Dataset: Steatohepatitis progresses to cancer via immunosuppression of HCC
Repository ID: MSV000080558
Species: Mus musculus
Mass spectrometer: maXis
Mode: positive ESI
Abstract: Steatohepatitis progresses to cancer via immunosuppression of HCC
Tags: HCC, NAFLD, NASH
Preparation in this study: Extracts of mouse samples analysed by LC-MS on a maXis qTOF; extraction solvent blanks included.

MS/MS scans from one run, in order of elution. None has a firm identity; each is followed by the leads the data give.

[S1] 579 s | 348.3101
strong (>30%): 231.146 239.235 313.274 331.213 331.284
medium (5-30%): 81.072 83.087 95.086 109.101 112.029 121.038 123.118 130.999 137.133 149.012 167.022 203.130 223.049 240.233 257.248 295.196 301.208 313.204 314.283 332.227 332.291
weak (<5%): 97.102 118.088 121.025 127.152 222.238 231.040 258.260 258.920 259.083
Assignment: The ion is C19H42NO4+. This scan alone may not settle the call.

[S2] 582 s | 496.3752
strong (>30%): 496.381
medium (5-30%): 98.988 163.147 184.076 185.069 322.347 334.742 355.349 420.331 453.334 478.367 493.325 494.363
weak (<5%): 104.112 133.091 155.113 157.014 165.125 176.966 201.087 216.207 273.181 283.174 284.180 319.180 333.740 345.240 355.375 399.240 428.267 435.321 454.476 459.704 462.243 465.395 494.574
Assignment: Mass differences fit H2O to 478.367. Ranked ion formulas (unconfirmed): C25H55NO6P+ 0.85. If right, neutral C25H54NO6P, [M+H]+. Assuming C25H55NO6P+: peaks explained: 478.367 C25H53NO5P+, 453.334 C23H50O6P+, 322.347 C22H44N+. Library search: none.

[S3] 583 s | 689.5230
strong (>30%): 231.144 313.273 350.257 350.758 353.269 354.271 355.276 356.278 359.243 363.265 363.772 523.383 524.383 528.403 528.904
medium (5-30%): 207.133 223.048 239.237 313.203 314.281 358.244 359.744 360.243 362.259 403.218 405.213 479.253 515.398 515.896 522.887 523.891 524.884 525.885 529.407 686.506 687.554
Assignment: Tentative composition C37H74N2O7P+. Another ion of the same compound would help confirm this.
